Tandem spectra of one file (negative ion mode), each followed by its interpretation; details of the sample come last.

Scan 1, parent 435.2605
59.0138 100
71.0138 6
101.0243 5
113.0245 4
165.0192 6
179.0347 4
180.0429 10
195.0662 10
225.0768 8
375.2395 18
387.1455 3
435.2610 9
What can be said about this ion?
Ion formula probably C21H39O9-. (p = 0.77). CE 27.5.
Annotated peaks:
  435.2610: C21H39O9- precursor
  375.2395: C19H35O7-
  225.0768: C11H13O5-
  195.0662: C10H11O4-
  179.0347: C9H7O4-
  165.0192: C8H5O4-
  101.0243: C4H5O3-
  71.0138: C3H3O2-
  59.0138: C2H3O2-
Chance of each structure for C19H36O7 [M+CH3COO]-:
  CC(CCC1C(C)CC(O)CC1(C)C)OC1OC(CO)C(O)C(O)C1O 5%
  CC(O)CCC1C(C)CC(OC2OC(CO)C(O)C(O)C2O)CC1(C)C 5%
  other 90%

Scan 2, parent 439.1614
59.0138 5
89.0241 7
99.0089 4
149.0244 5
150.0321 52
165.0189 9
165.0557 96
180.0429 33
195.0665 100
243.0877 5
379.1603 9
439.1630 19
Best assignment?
[M-H]- of C21H28O10; best candidate, uncertain: COc1cc(C(O)C(CO)Oc2c(OC)cc(C(O)C(O)CO)cc2OC)ccc1O. (p = 0.63). CE 27.5.
Annotated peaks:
  439.1630: C21H27O10- precursor
  243.0877: C11H15O6-
  195.0665: C10H11O4-
  180.0429: C9H8O4-•
  165.0557: C9H9O3-
  165.0189: C8H5O4-
  150.0321: C8H6O3-•
  149.0244: C8H5O3-
  89.0241: C3H5O3-
  59.0138: C2H3O2-
Chance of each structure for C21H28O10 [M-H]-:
  COc1cc(C(O)C(CO)Oc2c(OC)cc(C(O)C(O)CO)cc2OC)ccc1O 63%
  other 37%

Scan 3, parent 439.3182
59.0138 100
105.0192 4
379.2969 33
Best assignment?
Ion formula probably C24H43N2O5-. (p = 0.71). CE 27.5.
Annotated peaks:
  379.2969: C22H39N2O3-
  105.0192: C3H5O4-
  59.0138: C2H3O2-

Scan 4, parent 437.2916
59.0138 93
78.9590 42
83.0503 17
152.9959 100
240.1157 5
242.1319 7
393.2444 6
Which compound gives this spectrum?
Low-mass fragments fit 83.0503 C5H7O-, 59.0138 C2H3O2-. No formula scored well. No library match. CE 27.5.

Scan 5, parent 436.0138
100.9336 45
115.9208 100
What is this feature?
Reads as inorganic or metal-containing ion. (p = 0.80). CE 27.5.

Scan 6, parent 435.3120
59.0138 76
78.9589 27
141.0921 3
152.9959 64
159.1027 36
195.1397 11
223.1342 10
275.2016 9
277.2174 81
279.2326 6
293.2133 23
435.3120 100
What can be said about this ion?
Likely formula C26H44O5 ([M-H]-, ion C26H43O5-). (p = 0.72). CE 27.5.
Annotated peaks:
  435.3120: C26H43O5- precursor
  293.2133: C18H29O3-
  279.2326: C18H31O2-
  277.2174: C18H29O2-
  275.2016: C18H27O2-
  223.1342: C13H19O3-
  195.1397: C12H19O2-
  159.1027: C8H15O3-
  141.0921: C8H13O2-
  59.0138: C2H3O2-
Chance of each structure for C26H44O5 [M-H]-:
  CCCCCCCCC=CCCCCCCCC=C1CC(CO)(COC(C)=O)OC1=O 45%
  other 55%

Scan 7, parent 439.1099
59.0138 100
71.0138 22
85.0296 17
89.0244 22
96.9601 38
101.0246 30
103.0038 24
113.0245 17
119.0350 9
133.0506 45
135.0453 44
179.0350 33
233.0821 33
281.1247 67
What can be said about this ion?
Low-mass fragments fit 113.0245 C5H5O3-, 103.0038 C3H3O4-, 101.0246 C4H5O3-, 89.0244 C3H5O3-, 85.0296 C4H5O2-, 71.0138 C3H3O2-, 59.0138 C2H3O2-. Often a marker: 113.0245 (hexuronic acid or hexose fragment), 89.0244 (lactate); isomers are possible. Candidate ion formulas, none certain: C20H24ClN2O5S- (95% of fragment height); C17H19N4O10- (89% of fragment height). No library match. CE 27.5.

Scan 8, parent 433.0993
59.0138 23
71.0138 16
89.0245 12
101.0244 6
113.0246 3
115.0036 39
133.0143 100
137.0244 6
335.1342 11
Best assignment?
Candidate ion formulas, none certain: C17H21O13- (77% of fragment height). If right, neutral C17H22O13, [M-H]-. Under C17H21O13-: fragments: 137.0244 C7H5O3-, 133.0143 C4H5O5-, 115.0036 C4H3O4-, 101.0244 C4H5O3-, 89.0245 C3H5O3-, 71.0138 C3H3O2-, 59.0138 C2H3O2-. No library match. CE 27.5.

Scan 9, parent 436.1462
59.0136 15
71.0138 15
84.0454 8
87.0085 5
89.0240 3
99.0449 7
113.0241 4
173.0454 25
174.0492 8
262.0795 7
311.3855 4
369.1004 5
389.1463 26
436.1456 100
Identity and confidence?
Ion formula probably C17H26NO12-. (p = 0.81). CE 27.5.
Annotated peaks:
  436.1456: C17H26NO12- precursor
  173.0454: C7H9O5-
  113.0241: C5H5O3-
  99.0449: C5H7O2-
  89.0240: C3H5O3-
  87.0085: C3H3O3-
  84.0454: C4H6NO-
  71.0138: C3H3O2-
  59.0136: C2H3O2-
Chance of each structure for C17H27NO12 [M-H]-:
  C=CCOC1OC(CO)C(O)C(OC2OC(C(=O)O)C(O)C(O)C2O)C1NC(C)=O 26%
  C=CCC1(OC(=O)C(O)C(O)C(O)C(O)C=O)OC(CO)C(O)C(O)C1NC(C)=O 3%
  other 71%

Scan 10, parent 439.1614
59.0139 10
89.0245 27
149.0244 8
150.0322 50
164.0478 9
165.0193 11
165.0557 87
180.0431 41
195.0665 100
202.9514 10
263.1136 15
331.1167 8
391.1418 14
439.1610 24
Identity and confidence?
[M-H]- of C21H28O10; best candidate, uncertain: COc1cc(C(O)C(CO)Oc2c(OC)cc(C(O)C(O)CO)cc2OC)ccc1O. (p = 0.62). CE 27.5.
Annotated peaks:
  439.1610: C21H27O10- precursor
  391.1418: C20H23O8-
  263.1136: C11H19O7-
  195.0665: C10H11O4-
  180.0431: C9H8O4-•
  165.0557: C9H9O3-
  165.0193: C8H5O4-
  150.0322: C8H6O3-•
  149.0244: C8H5O3-
  89.0245: C3H5O3-
  59.0139: C2H3O2-
Chance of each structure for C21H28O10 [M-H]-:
  COc1cc(C(O)C(CO)Oc2c(OC)cc(C(O)C(O)CO)cc2OC)ccc1O 62%
  other 38%

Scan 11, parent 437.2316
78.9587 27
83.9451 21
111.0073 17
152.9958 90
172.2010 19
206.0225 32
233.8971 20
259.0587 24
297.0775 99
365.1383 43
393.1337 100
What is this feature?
Ion formula probably C20H38O8P-. CE 27.5.

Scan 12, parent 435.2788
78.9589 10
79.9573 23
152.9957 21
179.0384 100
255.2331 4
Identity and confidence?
Ion formula probably C22H43O6S-. (p = 0.52). CE 27.5.
Annotated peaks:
  179.0384: C6H11O4S-

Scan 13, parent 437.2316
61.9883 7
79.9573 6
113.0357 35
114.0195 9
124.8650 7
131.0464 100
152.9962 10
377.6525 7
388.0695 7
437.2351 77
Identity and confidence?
Low-mass fragments fit 114.0195 C4H4NO3-, 113.0357 C4H5N2O2-. No formula scored well. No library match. CE 27.5.

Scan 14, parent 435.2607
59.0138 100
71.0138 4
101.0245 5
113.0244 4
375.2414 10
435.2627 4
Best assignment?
Ion formula probably C21H39O9-. (p = 0.77). CE 27.5.
Annotated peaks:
  435.2627: C21H39O9- precursor
  113.0244: C5H5O3-
  101.0245: C4H5O3-
  59.0138: C2H3O2-
Chance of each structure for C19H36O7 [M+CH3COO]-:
  CC(CCC1C(C)CC(O)CC1(C)C)OC1OC(CO)C(O)C(O)C1O 6%
  CC(O)CCC1C(C)CC(OC2OC(CO)C(O)C(O)C2O)CC1(C)C 5%
  other 89%

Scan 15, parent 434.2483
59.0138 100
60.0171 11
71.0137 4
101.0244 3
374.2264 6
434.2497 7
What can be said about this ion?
Low-mass fragments fit 59.0138 C2H3O2-. Candidate ion formulas, none certain: C23H36N3O3S- (82% of fragment height). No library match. CE 27.5.

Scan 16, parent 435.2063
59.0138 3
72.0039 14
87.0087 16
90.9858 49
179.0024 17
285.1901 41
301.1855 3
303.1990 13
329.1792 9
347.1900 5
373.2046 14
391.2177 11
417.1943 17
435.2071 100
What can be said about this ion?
Precursor loses CO2 to 391.2177. Low-mass fragments fit 87.0087 C3H3O3-, 59.0138 C2H3O2-. Candidate ion formulas, none certain: C20H35O8S- (91% of fragment height). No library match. CE 27.5.

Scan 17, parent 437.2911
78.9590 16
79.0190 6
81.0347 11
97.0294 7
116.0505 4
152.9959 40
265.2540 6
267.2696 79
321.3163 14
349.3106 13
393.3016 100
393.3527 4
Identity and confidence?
Ion formula probably C25H41O6-. (p = 0.81). CE 27.5.
Annotated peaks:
  393.3016: C24H41O4-
  349.3106: C23H41O2-
  321.3163: C22H41O-
  267.2696: C18H35O-
  265.2540: C18H33O-
  97.0294: C5H5O2-
  81.0347: C5H5O-
  79.0190: C5H3O-

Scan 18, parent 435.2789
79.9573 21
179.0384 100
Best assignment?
Ion formula probably C22H43O6S-. (p = 0.52). CE 27.5.
Annotated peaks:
  179.0384: C6H11O4S-

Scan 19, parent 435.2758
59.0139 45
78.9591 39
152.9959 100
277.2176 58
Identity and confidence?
Ion formula C25H39O6-; adduct and structure open. CE 27.5.

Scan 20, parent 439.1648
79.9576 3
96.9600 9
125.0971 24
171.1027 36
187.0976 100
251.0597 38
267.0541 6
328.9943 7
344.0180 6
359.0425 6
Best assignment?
Low-mass fragments fit 171.1027 C9H15O3-, 125.0971 C8H13O-. Candidate ion formulas, none certain: C18H31O10S- (82% of fragment height). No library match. CE 27.5.

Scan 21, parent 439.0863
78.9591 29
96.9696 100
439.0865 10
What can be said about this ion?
Ion formula probably C12H24O15P-. (p = 0.67). CE 27.5.
Annotated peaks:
  439.0865: C12H24O15P- precursor
  96.9696: H2O4P-
  78.9591: O3P-

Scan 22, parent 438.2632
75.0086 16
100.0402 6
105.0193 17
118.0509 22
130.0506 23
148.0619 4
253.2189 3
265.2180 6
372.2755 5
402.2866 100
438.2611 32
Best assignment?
Precursor loses HCl to 402.2866. Low-mass fragments fit 130.0506 C5H8NO3-, 118.0509 C4H8NO3-, 105.0193 C3H5O4-, 100.0402 C4H6NO2-, 75.0086 C2H3O3-. No formula scored well. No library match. CE 27.5.

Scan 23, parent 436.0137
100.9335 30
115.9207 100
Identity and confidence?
Reads as inorganic or metal-containing ion. (p = 0.65). CE 27.5.

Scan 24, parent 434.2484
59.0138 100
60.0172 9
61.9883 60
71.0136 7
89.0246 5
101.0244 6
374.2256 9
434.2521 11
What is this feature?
Low-mass fragments fit 101.0244 C4H5O3-, 89.0246 C3H5O3-, 71.0136 C3H3O2-, 59.0138 C2H3O2-. No formula scored well. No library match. CE 27.5.

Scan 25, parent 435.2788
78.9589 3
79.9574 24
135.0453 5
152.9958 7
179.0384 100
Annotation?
Ion formula probably C22H43O6S-. (p = 0.52). CE 27.5.
Annotated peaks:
  179.0384: C6H11O4S-
  135.0453: C8H7O2-

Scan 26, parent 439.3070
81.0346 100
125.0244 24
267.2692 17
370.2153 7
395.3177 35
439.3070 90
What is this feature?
Ion formula probably C25H43O6-. (p = 0.81). CE 27.5.
Annotated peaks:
  439.3070: C25H43O6- precursor
  395.3177: C24H43O4-
  267.2692: C18H35O-
  125.0244: C6H5O3-
  81.0346: C5H5O-

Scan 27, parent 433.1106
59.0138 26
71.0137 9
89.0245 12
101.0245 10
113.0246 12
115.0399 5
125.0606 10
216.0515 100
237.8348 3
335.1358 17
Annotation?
The ion at 216.0515 would be the monomer if this is a proton-bound dimer. Low-mass fragments fit 125.0606 C7H9O2-, 115.0399 C5H7O3-, 113.0246 C5H5O3-, 101.0245 C4H5O3-, 89.0245 C3H5O3-, 71.0137 C3H3O2-, 59.0138 C2H3O2-. Candidate ion formulas, none certain: C16H21N2O12- (80% of fragment height). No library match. CE 27.5.

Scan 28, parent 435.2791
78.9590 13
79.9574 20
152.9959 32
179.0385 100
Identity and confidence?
Ion formula probably C22H43O6S-. (p = 0.52). CE 27.5.
Annotated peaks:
  179.0385: C6H11O4S-

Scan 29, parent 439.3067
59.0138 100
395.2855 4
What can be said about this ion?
Ion formula probably C25H43O6-. (p = 0.68). CE 27.5.
Annotated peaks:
  59.0138: C2H3O2-

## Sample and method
Source given for the study: Coptis chinensis
Mass spectrometer: Q Exactive
Dataset: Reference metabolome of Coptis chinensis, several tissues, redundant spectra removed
